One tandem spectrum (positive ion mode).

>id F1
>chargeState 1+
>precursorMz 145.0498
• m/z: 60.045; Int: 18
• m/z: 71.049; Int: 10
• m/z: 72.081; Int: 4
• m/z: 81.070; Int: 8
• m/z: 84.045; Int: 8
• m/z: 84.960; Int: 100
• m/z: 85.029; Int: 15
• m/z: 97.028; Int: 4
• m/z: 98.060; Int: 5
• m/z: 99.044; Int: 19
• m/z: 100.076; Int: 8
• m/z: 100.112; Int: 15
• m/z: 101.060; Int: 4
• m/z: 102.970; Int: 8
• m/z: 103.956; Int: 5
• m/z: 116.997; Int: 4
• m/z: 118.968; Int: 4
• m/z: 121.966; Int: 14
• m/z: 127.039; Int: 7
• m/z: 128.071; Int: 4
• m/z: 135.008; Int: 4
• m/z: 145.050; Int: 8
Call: The ion is C6H9O4+. Much of the strong signal is not assigned to this ion. RT = 113 s

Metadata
Organism or sample type: Homo sapiens
Instrument: Q Exactive
Material: human milk
